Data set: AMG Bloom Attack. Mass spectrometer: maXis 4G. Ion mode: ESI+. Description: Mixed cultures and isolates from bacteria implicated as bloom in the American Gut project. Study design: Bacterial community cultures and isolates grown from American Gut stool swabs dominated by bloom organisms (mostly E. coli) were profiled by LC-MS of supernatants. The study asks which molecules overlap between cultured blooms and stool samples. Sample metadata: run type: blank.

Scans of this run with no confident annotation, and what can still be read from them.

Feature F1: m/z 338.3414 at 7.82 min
big peaks (>40%): m/z 338.343 [precursor], 111.117 [C8H15+]
mid-size peaks (10-40%): m/z 114.092 [C6H12NO+], 321.318, 109.100 [C8H13+], 142.119, 184.157, 254.260, 83.086 [C6H11+], 139.113, 125.132 [C9H17+], 303.308, 191.185, 128.105 [C7H14NO+], 322.314, 268.245
small peaks (<10%): m/z 139.148 [C10H19+], 165.164 [C12H21+], 209.195, 97.087, 99.116 [C7H15+], 226.233, 177.162 [C13H21+], 261.266, 111.080 [C7H11O+], 311.180, 135.118, 156.139 [C9H18NO+], 282.282, 304.307, 85.101 [C6H13+], 136.112 [C9H14N+], 305.317, 86.060 [C4H8NO+], 83.048 [C5H7O+], 97.068
Annotation: Probably FA 22:1 amide, C22H43NO, as [M+H]+. (p = 0.90)

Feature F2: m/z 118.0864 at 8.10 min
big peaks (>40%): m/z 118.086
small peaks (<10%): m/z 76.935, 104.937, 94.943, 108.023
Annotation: Ion formula probably C5H12NO2+.

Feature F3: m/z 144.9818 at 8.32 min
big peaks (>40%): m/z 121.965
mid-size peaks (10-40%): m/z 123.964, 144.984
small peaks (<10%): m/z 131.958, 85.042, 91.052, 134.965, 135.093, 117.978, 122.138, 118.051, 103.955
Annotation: Likely inorganic or metal-containing ion. (p = 0.80)

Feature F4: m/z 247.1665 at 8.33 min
big peaks (>40%): m/z 124.087 [C6H10N3+]
mid-size peaks (10-40%): m/z 247.164 [precursor], 107.059 [C6H7N2+], 80.951, 207.072
small peaks (<10%): m/z 125.090, 126.914, 168.083, 189.105, 118.969, 107.967, 237.894
Annotation: Ion formula C12H19N6+; adduct and structure open. A better scan would help confirm this. (p = 0.93)

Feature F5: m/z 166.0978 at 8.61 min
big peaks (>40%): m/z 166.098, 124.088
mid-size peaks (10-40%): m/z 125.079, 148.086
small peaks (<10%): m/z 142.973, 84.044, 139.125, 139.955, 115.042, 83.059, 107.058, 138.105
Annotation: Likely formula C8H11N3O ([M+H]+, ion C8H12N3O+).

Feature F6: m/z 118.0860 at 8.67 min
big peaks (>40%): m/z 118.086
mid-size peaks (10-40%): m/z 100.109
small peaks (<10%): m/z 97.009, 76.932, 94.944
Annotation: Ion formula C5H12NO2+; adduct and structure open. A better scan would help confirm this.

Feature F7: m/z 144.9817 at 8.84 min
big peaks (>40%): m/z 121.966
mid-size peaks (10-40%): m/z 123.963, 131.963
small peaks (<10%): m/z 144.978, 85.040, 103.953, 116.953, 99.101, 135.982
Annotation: Likely inorganic or metal-containing ion. (p = 0.80)

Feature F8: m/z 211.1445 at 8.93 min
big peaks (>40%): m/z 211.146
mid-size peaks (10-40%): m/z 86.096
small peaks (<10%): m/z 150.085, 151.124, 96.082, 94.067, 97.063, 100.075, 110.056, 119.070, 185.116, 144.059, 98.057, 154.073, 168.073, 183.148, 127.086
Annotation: Losses from the precursor: CO to 183.148, C2H4O2 to 151.124. Candidate ion formulas, none certain: C11H19N2O2+ (score 0.18, explains 41%).

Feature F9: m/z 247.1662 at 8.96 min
big peaks (>40%): m/z 124.087 [C6H10N3+]
mid-size peaks (10-40%): m/z 148.090, 80.950, 121.074, 161.066, 120.087
small peaks (<10%): m/z 125.094, 206.117, 189.012, 99.055, 189.112 [C10H13N4+], 152.942, 150.108, 203.052
Annotation: Ion formula probably C12H19N6+. A better scan would help confirm this. (p = 0.90)

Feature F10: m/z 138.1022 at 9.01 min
big peaks (>40%): m/z 138.101 [precursor]
mid-size peaks (10-40%): m/z 98.072 [C4H8N3+]
small peaks (<10%): m/z 108.901
Annotation: Likely formula C7H11N3 ([M+H]+, ion C7H12N3+). A better scan would help confirm this. (p = 0.85).
Chance of each structure for C7H11N3 [M+H]+: 1-cyclopropyl-3-methylpyrazol-4-amine, Cc1nn(C2CC2)cc1N, p=9%; 1,5,6,7-tetrahydropyrrolo[3,2-b]pyridin-4-amine, NN1CCCc2[nH]ccc21, p=3%; 2-cyclopropyl-5-methylimidazol-1-amine, Cc1cnc(C2CC2)n1N, p=3%; other, p=85%

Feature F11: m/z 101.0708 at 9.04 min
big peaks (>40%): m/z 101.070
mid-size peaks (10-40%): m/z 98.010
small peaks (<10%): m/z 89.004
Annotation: Ion formula probably C4H9N2O+. A better scan would help confirm this.

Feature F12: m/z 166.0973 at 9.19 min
big peaks (>40%): m/z 166.098 [precursor], 124.087 [C6H10N3+]
mid-size peaks (10-40%): m/z 125.070 [C6H9N2O+]
small peaks (<10%): m/z 123.092 [C7H11N2+], 148.092, 109.079, 149.071 [C8H9N2O+], 122.073, 127.091, 147.071, 85.076 [C4H9N2+], 96.061, 139.107, 136.086 [C7H10N3+], 139.125, 148.076, 137.132, 150.059
Annotation: Likely formula C8H11N3O ([M+H]+, ion C8H12N3O+). A better scan would help confirm this. (p = 0.84).
Chance of each structure for C8H11N3O [M+H]+: N-(2,5-dimethylpyrimidin-4-yl)acetamide, CC(=O)Nc1nc(C)ncc1C (in silico), p=8%; CC(=O)Nc1cnc(C)nc1C (in silico), p=4%; CC(=O)Nc1nc(C)cnc1C (in silico), p=3%; other, p=85%

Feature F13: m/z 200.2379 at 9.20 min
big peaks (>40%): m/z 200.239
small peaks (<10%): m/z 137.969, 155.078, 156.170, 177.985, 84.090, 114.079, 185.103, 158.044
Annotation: Ion formula probably C13H30N+. A better scan would help confirm this.

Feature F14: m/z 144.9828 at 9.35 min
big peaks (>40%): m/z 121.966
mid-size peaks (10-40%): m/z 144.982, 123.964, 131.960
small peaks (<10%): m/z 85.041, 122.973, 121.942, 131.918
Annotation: Likely inorganic or metal-containing ion. (p = 0.80)

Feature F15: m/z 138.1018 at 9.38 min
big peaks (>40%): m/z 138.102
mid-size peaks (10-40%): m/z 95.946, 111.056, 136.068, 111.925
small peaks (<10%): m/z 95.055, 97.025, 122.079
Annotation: Ion formula C7H12N3+; adduct and structure open. A better scan would help confirm this.
